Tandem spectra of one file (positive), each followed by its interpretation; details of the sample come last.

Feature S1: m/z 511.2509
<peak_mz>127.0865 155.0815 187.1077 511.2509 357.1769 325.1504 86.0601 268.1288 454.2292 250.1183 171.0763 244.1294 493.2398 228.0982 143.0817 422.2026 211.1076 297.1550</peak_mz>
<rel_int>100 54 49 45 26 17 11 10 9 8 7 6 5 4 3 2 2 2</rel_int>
<annotation>"C6H11N2O+" "C7H11N2O2+" "C8H15N2O3+" "C22H35N6O8+ precursor" "C15H25N4O6+" "C14H21N4O5+" "C4H8NO+" "C12H18N3O4+" "C20H32N5O7+ (C2H3NO lost)" "C12H16N3O3+" "C7H11N2O3+" "C10H18N3O4+" "C22H33N6O7+ (H2O lost)" "" "" "" "" ""</annotation>
Tentatively CC(NC(=O)C1CCCN1C(=O)CNC(=O)C1CC(O)CN1C(=O)C1CCCN1C(=O)CN)C(=O)O or a related isomer (C22H34N6O8, [M+H]+). Retention 31 s.
Candidates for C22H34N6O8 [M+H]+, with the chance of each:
  0.62 CC(NC(=O)C1CCCN1C(=O)CNC(=O)C1CC(O)CN1C(=O)C1CCCN1C(=O)CN)C(=O)O
  0.38 none of these

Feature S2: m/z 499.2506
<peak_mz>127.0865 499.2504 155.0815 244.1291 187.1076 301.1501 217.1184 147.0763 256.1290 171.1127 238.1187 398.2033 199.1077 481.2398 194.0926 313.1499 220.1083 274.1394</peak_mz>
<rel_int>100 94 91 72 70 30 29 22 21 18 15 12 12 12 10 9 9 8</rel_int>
<annotation>"C6H11N2O+" "C21H35N6O8+ precursor" "C7H11N2O2+" "C10H18N3O4+" "C8H15N2O3+" "C12H21N4O5+" "C9H17N2O4+" "C5H11N2O3+" "C11H18N3O4+" "C8H15N2O2+" "C11H16N3O3+" "C17H28N5O6+" "C9H15N2O3+" "C21H33N6O7+ (H2O lost)" "C9H12N3O2+" "C13H21N4O5+" "C11H14N3O2+" "C11H20N3O5+"</annotation>
Ion C21H35N6O8+, likely [M+H]+ of C21H34N6O8; structure open. Class: Polypeptides. A better scan would help confirm this. Retention 31 s.

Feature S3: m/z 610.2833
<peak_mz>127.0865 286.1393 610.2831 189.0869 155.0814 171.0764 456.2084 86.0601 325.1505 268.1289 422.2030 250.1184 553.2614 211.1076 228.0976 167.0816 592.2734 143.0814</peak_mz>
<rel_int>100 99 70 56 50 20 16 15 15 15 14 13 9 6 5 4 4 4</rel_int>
<annotation>"C6H11N2O+" "C12H20N3O5+" "C26H40N7O10+ precursor" "C7H13N2O4+" "C7H11N2O2+" "C7H11N2O3+" "C19H30N5O8+" "C4H8NO+" "" "C12H18N3O4+" "" "C12H16N3O3+" "C24H37N6O9+ (C2H3NO lost)" "C10H15N2O3+" "C9H14N3O4+" "C8H11N2O2+" "C26H38N7O9+ (H2O lost)" "C6H11N2O2+"</annotation>
Tentatively NCC(=O)N1CCCC1C(=O)N1CC(O)CC1C(=O)NCC(=O)N1CCCC1C(=O)N1CC(O)CC1C(=O)NCC(=O)O or a related isomer (C26H39N7O10, [M+H]+). Retention 31 s.
Candidates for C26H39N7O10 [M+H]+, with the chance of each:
  0.62 NCC(=O)N1CCCC1C(=O)N1CC(O)CC1C(=O)NCC(=O)N1CCCC1C(=O)N1CC(O)CC1C(=O)NCC(=O)O
  0.38 none of these

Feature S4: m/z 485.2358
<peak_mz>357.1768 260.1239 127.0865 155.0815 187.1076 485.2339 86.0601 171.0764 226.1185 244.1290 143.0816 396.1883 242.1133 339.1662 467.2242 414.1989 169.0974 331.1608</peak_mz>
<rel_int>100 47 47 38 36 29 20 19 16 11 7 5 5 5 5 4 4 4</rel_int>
<annotation>"C15H25N4O6+" "C10H18N3O5+" "C6H11N2O+" "C7H11N2O2+" "C8H15N2O3+" "C20H33N6O8+ precursor" "C4H8NO+" "C7H11N2O3+" "C10H16N3O3+" "C10H18N3O4+" "C6H11N2O2+" "C17H26N5O6+ (C3H7NO2 lost)" "C10H16N3O4+" "C15H23N4O5+" "C20H31N6O7+ (H2O lost)" "C17H28N5O7+ (C3H5NO lost)" "C8H13N2O2+" "C13H23N4O6+"</annotation>
Ion C20H33N6O8+, likely [M+H]+ of C20H32N6O8; structure open. Retention 32 s.

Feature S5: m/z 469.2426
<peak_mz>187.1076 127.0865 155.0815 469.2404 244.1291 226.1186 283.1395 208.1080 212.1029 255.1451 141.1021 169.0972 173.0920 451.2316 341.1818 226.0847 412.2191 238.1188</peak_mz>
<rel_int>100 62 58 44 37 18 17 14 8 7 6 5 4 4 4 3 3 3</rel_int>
<annotation>"C8H15N2O3+" "C6H11N2O+" "C7H11N2O2+" "C20H33N6O7+ precursor" "C10H18N3O4+" "C10H16N3O3+" "C12H19N4O4+" "C10H14N3O2+" "C9H14N3O3+" "C11H19N4O3+" "C7H13N2O+" "C8H13N2O2+" "C7H13N2O3+" "C20H31N6O6+ (H2O lost)" "" "" "" ""</annotation>
Tentatively CC(NC(=O)C1CCCN1C(=O)CNC(=O)C(C)NC(=O)C1CCCN1C(=O)CN)C(=O)O or a related isomer (C20H32N6O7, [M+H]+). Retention 32 s.
Candidates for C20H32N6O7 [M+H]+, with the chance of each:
  0.67 CC(NC(=O)C1CCCN1C(=O)CNC(=O)C(C)NC(=O)C1CCCN1C(=O)CN)C(=O)O
  0.33 none of these

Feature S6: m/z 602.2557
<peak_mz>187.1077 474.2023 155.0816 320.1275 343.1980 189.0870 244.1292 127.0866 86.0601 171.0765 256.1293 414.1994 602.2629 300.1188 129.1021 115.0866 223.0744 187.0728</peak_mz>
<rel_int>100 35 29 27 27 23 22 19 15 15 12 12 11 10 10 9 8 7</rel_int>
Small ions: 171.0765 C7H11N2O3+, 155.0816 C7H11N2O2+, 129.1021 C6H13N2O+, 127.0866 C6H11N2O+, 115.0866 C5H11N2O+, 86.0601 C4H8NO+. No formula scored well. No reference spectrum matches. Retention 33 s.

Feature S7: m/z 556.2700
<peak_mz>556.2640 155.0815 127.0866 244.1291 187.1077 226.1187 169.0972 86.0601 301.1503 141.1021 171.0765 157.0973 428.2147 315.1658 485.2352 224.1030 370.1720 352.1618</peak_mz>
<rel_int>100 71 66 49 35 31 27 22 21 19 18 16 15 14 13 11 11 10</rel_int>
Small ions: 171.0765 C7H11N2O3+, 169.0972 C8H13N2O2+, 157.0973 C7H13N2O2+, 155.0815 C7H11N2O2+, 141.1021 C7H13N2O+, 127.0866 C6H11N2O+, 86.0601 C4H8NO+. Ranked ion formulas (unconfirmed): C22H42N3O13+, score 0.41. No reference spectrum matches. Retention 33 s.

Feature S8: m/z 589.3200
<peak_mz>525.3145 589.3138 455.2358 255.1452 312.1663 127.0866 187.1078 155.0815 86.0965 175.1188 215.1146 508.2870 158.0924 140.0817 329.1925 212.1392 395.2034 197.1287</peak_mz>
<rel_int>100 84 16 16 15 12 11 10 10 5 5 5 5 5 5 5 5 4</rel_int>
Small ions: 155.0815 C7H11N2O2+, 127.0866 C6H11N2O+, 86.0965 C5H12N+. Ranked ion formulas (unconfirmed): C25H45N6O10+, score 0.12. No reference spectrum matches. Retention 34 s.

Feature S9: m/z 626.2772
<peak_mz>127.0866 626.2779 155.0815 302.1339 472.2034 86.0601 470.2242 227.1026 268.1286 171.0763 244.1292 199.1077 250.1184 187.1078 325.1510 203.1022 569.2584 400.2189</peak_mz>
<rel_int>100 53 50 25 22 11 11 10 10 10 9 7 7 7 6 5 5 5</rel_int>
<annotation>"C6H11N2O+" "C26H40N7O11+ precursor" "C7H11N2O2+" "C12H20N3O6+" "C19H30N5O9+" "C4H8NO+" "C20H32N5O8+" "C10H15N2O4+" "C12H18N3O4+" "C7H11N2O3+" "C10H18N3O4+" "C9H15N2O3+" "C12H16N3O3+" "C8H15N2O3+" "C14H21N4O5+" "C8H15N2O4+" "" ""</annotation>
Ion C26H40N7O11+, likely [M+H]+ of C26H39N7O11; structure open. Class: Polypeptides. Retention 34 s.

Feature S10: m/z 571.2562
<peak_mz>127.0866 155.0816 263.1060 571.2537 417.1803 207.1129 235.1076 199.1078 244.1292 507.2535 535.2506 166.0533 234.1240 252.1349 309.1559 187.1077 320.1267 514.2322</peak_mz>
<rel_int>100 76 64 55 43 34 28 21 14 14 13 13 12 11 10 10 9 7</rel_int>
Small ions: 155.0816 C7H11N2O2+, 127.0866 C6H11N2O+. Ranked ion formulas (unconfirmed): C32H35N4O6+, score 0.10. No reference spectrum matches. Retention 34 s.

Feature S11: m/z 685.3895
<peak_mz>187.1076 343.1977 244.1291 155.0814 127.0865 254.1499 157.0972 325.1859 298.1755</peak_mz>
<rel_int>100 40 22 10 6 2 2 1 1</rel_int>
<annotation>"C8H15N2O3+" "" "C10H18N3O4+" "C7H11N2O2+" "C6H11N2O+" "" "" "" ""</annotation>
Best ion formula, uncertain: C30H53N8O10+. Retention 34 s.
Candidates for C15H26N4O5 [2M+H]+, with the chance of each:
  0.22 CC(NC(=O)C1CCCN1C(=O)CNC(=O)C(N)C(C)C)C(=O)O (in silico)
  0.78 none of these

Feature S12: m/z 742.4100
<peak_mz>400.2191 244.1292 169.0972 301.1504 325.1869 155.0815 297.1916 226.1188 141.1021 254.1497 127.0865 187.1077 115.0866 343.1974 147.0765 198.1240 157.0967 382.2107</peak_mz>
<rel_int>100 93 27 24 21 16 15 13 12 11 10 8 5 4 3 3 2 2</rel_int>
Small ions: 169.0972 C8H13N2O2+, 155.0815 C7H11N2O2+, 141.1021 C7H13N2O+, 127.0865 C6H11N2O+. No formula scored well. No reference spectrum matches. Retention 35 s.

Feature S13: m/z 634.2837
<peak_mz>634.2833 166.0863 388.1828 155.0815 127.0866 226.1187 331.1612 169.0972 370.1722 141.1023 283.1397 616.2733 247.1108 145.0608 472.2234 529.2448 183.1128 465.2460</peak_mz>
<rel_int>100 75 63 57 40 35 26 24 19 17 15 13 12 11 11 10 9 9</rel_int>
<annotation>"C26H41N7NaO10+ precursor" "C9H12NO2+" "" "C7H11N2O2+" "C6H11N2O+" "C10H16N3O3+" "" "C8H13N2O2+" "" "C7H13N2O+" "" "" "" "C5H9N2O3+" "C17H33N6NaO8+•" "C19H36N7NaO9+•" "C9H15N2O2+" ""</annotation>
Ion C26H41N7NaO10+, likely [M+Na]+ of C26H41N7O10; structure open. This ion alone may not settle the call. Retention 35 s.

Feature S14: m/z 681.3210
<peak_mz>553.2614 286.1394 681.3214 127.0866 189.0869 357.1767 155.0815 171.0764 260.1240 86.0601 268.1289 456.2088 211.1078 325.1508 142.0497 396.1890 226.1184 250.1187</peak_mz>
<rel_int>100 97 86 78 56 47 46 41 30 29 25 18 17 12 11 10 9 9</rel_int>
<annotation>"C24H37N6O9+" "C12H20N3O5+" "C29H45N8O11+ precursor" "C6H11N2O+" "C7H13N2O4+" "" "C7H11N2O2+" "C7H11N2O3+" "C10H18N3O5+" "C4H8NO+" "C12H18N3O4+" "C19H30N5O8+" "C10H15N2O3+" "" "C6H8NO3+" "C17H26N5O6+" "C10H16N3O3+" "C12H16N3O3+"</annotation>
Ion C29H45N8O11+, likely [M+H]+ of C29H44N8O11; structure open. Retention 36 s.

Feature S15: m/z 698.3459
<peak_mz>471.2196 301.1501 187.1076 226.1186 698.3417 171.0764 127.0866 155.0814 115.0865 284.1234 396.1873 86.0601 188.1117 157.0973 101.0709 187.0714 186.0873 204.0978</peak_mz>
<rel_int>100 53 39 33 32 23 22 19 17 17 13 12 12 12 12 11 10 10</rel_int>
<annotation>"C19H31N6O8+" "" "C8H15N2O3+" "C10H16N3O3+" "C29H48N9O11+ precursor" "C7H11N2O3+" "C6H11N2O+" "C7H11N2O2+" "C5H11N2O+" "C12H18N3O5+" "" "C4H8NO+" "" "C7H13N2O2+" "C4H9N2O+" "C7H11N2O4+" "C7H12N3O3+" "C7H14N3O4+"</annotation>
Ion C29H48N9O11+, likely [M+H]+ of C29H47N9O11; structure open. Retention 36 s.

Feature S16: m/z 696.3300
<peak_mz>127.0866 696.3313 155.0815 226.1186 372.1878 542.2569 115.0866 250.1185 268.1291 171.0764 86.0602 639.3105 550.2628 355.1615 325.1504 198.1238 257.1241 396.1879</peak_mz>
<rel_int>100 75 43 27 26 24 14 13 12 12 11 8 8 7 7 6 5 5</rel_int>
<annotation>"C6H11N2O+" "C29H46N9O11+ precursor" "C7H11N2O2+" "C10H16N3O3+" "" "C22H36N7O9+" "C5H11N2O+" "C12H16N3O3+" "C12H18N3O4+" "C7H11N2O3+" "C4H8NO+" "C27H43N8O10+ (C2H3NO lost)" "" "" "" "C9H16N3O2+" "" ""</annotation>
Ion C29H46N9O11+, likely [M+H]+ of C29H45N9O11; structure open. Retention 37 s.
Candidates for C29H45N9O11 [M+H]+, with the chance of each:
  0.21 CC(NC(=O)CNC(=O)C(CCC(N)=O)NC(=O)C1CCCN1C(=O)CNC(=O)C1CC(O)CN1C(=O)C1CCCN1C(=O)CN)C(=O)O (in silico)
  0.79 none of these

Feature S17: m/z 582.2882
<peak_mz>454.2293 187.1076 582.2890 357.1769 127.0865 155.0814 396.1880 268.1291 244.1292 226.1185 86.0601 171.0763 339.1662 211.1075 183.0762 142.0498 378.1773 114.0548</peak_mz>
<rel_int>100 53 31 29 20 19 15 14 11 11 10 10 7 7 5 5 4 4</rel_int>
<annotation>"C20H32N5O7+" "C8H15N2O3+" "C25H40N7O9+ precursor" "C15H25N4O6+" "C6H11N2O+" "C7H11N2O2+" "C17H26N5O6+" "C12H18N3O4+" "C10H18N3O4+" "C10H16N3O3+" "C4H8NO+" "C7H11N2O3+" "" "C10H15N2O3+" "C8H11N2O3+" "C6H8NO3+" "" ""</annotation>
Ion C25H40N7O9+, likely [M+H]+ of C25H39N7O9; structure open. Retention 38 s.
Candidates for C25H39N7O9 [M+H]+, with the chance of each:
  0.16 CC(N)C(=O)NCC(=O)N1CCCC1C(=O)N1CC(O)CC1C(=O)NCC(=O)N1CCCC1C(=O)NC(C)C(=O)O (in silico)
  0.84 none of these

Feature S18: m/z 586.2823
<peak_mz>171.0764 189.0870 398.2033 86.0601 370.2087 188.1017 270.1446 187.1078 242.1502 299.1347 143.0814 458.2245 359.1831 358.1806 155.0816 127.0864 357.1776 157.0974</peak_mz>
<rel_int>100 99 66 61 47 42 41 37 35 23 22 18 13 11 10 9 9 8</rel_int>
<annotation>"C7H11N2O3+" "C7H13N2O4+" "" "C4H8NO+" "" "" "C12H20N3O4+" "C8H15N2O3+" "C11H20N3O3+" "" "C6H11N2O2+" "C19H32N5O8+" "C17H23N6O3+" "" "C7H11N2O2+" "C6H11N2O+" "C15H25N4O6+" "C7H13N2O2+"</annotation>
Best ion formula, uncertain: C24H40N7O10+. This ion alone may not settle the call. Retention 38 s.

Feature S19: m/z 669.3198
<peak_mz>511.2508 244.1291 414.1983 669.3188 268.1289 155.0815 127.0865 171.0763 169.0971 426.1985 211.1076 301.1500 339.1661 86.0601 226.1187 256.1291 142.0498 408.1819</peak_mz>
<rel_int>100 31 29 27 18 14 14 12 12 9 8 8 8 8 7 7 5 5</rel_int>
Small ions: 171.0763 C7H11N2O3+, 169.0971 C8H13N2O2+, 155.0815 C7H11N2O2+, 142.0498 C6H8NO3+, 127.0865 C6H11N2O+, 86.0601 C4H8NO+. Ranked ion formulas (unconfirmed): C28H45N8O11+, score 0.10. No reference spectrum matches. Retention 39 s.

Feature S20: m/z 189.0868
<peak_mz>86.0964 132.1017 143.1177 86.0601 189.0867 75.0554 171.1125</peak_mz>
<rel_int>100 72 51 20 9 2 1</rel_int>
Ion C7H13N2O4+, likely [M+H]+ of C7H12N2O4; structure open. Much of the strong signal is not assigned to this ion. Retention 39 s.

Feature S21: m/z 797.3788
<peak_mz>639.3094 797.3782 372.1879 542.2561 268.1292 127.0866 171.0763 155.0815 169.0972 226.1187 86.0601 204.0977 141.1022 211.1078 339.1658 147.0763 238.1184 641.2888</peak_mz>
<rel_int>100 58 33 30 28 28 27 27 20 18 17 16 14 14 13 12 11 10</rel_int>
<annotation>"C27H43N8O10+" "C33H53N10O13+ precursor" "" "" "C12H18N3O4+" "C6H11N2O+" "C7H11N2O3+" "C7H11N2O2+" "C8H13N2O2+" "C10H16N3O3+" "C4H8NO+" "C7H14N3O4+" "C7H13N2O+" "C10H15N2O3+" "" "C5H11N2O3+" "C11H16N3O3+" "C26H41N8O11+"</annotation>
Ion C33H53N10O13+, likely [M+H]+ of C33H52N10O13; structure open. Retention 39 s.

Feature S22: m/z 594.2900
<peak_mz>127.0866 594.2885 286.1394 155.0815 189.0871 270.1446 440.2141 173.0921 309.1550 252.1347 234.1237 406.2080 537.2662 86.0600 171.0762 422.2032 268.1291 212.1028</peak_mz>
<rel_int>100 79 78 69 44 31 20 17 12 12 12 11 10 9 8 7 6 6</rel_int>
<annotation>"C6H11N2O+" "C26H40N7O9+ precursor" "C12H20N3O5+" "C7H11N2O2+" "C7H13N2O4+" "C12H20N3O4+" "C19H30N5O7+" "C7H13N2O3+" "" "C12H18N3O3+" "C12H16N3O2+" "" "C24H37N6O8+ (C2H3NO lost)" "C4H8NO+" "C7H11N2O3+" "C19H28N5O6+" "C12H18N3O4+" "C9H14N3O3+"</annotation>
Tentatively NCC(=O)N1CCCC1C(=O)N1CC(O)CC1C(=O)NCC(=O)N1CCCC1C(=O)N1CC(O)CC1C(=O)NCC=O or a related isomer (C26H39N7O9, [M+H]+). Retention 40 s.

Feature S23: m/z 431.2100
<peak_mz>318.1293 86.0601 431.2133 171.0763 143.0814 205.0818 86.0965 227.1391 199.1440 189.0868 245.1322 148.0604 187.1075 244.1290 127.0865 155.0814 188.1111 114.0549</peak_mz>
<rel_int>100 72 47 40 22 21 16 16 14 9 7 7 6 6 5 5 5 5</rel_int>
Small ions: 171.0763 C7H11N2O3+, 155.0814 C7H11N2O2+, 143.0814 C6H11N2O2+, 127.0865 C6H11N2O+, 86.0965 C5H12N+, 86.0601 C4H8NO+. Often a marker: 86.0965 (leucine or isoleucine immonium); isomers are possible. No formula scored well. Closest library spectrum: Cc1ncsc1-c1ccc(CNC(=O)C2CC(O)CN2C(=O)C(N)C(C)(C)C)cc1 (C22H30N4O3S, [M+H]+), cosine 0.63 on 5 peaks; too weak to name it. Retention 40 s.

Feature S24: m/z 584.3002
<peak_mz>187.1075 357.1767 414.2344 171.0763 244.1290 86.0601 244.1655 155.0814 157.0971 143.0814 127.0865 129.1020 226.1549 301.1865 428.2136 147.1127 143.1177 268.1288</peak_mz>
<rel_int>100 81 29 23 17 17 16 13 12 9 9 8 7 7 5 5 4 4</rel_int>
Small ions: 171.0763 C7H11N2O3+, 157.0971 C7H13N2O2+, 155.0814 C7H11N2O2+, 143.0814 C6H11N2O2+, 129.1020 C6H13N2O+, 127.0865 C6H11N2O+, 86.0601 C4H8NO+. No formula scored well. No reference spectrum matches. Retention 41 s.

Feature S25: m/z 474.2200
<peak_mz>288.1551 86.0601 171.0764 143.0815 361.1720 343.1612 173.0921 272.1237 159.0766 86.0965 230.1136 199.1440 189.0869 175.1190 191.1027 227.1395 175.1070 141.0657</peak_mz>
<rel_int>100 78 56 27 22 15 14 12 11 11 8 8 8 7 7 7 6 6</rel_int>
<annotation>"C12H22N3O5+" "C4H8NO+" "C7H11N2O3+" "C6H11N2O2+" "C14H25N4O7+" "C14H23N4O6+" "C7H13N2O3+" "C11H18N3O5+" "C6H11N2O3+" "C5H12N+" "C9H16N3O4+" "C10H19N2O2+" "C7H13N2O4+" "C6H15N4O2+" "C7H15N2O4+" "C11H19N2O3+" "C7H15N2O3+" "C6H9N2O2+"</annotation>
Ion C19H32N5O9+, likely [M+H]+ of C19H31N5O9; structure open. A better scan would help confirm this. Retention 42 s.
Candidates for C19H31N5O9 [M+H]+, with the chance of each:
  0.15 CC(C)C(NC(=O)CNC(=O)C1CC(O)CN1C(=O)C(CCC(=O)O)NC(=O)CN)C(=O)O (in silico)
  0.85 none of these

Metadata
Source: Pseudomonas sp. 1606 and Bacillus
Instrument: Q Exactive
Preparation in this study: Bacteria grown on solid KB agar; agar extracts analysed by LC-MS/MS on a Q Exactive.
Study design: Interaction between Pseudomonas sp. 1606 and Bacillus velezensis FZB42 grown on solid KB medium. Monocultures, co-cultures with FZB42 and mutants, and interaction areas were sampled at 24 h and 48 h.
Strain: FZB42
Time: 48 h
Data set: Pseud Bac interaction
